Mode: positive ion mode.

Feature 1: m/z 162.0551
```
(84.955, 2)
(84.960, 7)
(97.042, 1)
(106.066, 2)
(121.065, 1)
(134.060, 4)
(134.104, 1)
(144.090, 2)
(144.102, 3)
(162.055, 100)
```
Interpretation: Neutral losses: CO to 134.060. Main product ions: 134.060 C8H8NO+, 106.066 C7H8N+. Likely formula C9H7NO2 ([M+H]+, ion C9H8NO2+). RT = 3.0 min

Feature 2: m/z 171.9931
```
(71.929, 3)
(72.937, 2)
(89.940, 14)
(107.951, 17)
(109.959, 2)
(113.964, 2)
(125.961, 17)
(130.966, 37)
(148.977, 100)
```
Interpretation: Reads as inorganic or metal-containing ion. RT = 2.2 min

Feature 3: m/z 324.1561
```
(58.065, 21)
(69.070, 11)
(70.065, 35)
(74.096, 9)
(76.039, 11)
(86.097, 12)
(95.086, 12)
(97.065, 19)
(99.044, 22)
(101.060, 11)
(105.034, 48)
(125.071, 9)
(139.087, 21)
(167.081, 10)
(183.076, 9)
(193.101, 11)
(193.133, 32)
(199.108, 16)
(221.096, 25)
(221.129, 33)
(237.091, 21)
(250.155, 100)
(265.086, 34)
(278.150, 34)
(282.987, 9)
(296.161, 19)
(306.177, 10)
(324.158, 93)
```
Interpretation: Neutral losses: CO to 296.161, CH2O2 to 278.150, C2H2O3 to 250.155. By mass alone: 99.044 C5H7O2+, 97.065 C6H9O+, 95.086 C7H11+, 70.065 C4H8N+, 58.065 C3H8N+. Possible markers: 70.065 (proline immonium). Ranked ion formulas (unconfirmed): C15H22N3O5+, score 0.79. The first would be C15H21N3O5 as [M+H]+. RT = 3.7 min

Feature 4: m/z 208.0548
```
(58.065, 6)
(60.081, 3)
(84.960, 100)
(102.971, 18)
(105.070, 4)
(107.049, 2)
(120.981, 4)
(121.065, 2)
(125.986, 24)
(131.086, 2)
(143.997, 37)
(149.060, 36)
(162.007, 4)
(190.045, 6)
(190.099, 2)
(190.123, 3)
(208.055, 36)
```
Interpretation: Likely calcium adduct ion: CaC5H16N2O2S+. RT = 2.5 min

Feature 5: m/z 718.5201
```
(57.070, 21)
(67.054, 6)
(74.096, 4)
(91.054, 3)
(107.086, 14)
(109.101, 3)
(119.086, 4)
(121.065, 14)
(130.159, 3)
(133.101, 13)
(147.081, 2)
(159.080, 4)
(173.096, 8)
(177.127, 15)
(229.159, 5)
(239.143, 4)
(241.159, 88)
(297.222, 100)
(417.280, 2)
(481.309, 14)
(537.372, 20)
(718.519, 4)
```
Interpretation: Likely formula C49H64O3 ([M+NH4]+, ion C49H68NO3+). RT = 10.3 min.
Chance of each structure for C49H64O3 [M+NH4]+: Cc1cc(C(C)(C)C)c(O)c(C2(c3cc(C)cc(C4(c5cc(C)cc(C(C)(C)C)c5O)CCC5C6CCC(C6)C54)c3O)CCC3C4CCC(C4)C32)c1 7%; Cc1cc(C2CC3CC2C2C(c4cc(C)cc(C(C)(C)C)c4O)CCC32)c(O)c(C2CCC3C4CC(c5cc(C)cc(C(C)(C)C)c5O)C(C4)C23)c1 5%; Cc1cc(C2CC3C4CC(c5cc(C)cc(C(C)(C)C)c5O)C(C4)C3C2)c(O)c(C2CC3CC2C2CC(c4cc(C)cc(C(C)(C)C)c4O)CC32)c1 4%; something else 84%

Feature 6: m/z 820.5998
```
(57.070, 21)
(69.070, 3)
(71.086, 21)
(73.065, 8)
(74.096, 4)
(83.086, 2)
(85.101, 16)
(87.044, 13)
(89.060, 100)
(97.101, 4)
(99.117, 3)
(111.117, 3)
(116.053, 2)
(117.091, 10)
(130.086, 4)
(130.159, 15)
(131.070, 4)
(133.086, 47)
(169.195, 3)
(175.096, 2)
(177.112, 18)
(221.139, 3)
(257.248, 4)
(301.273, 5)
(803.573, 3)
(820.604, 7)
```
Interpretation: Assigned ions: 133.086 C6H13O3+, 89.060 C4H9O2+, 71.086 C5H11+. Likely formula C40H82O15 ([M+NH4]+, ion C40H86NO15+). RT = 9.1 min.
Chance of each structure for C40H82O15 [M+NH4]+: CCCCCCCCCCCCOCCOCCOCCOCCOCCOCCOCCOCCOCCOCCOCCOCCOCCOCCO 30%; something else 70%

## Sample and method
Source given for the study: Cyanobacteria
Instrument: Q Exactive
Preparation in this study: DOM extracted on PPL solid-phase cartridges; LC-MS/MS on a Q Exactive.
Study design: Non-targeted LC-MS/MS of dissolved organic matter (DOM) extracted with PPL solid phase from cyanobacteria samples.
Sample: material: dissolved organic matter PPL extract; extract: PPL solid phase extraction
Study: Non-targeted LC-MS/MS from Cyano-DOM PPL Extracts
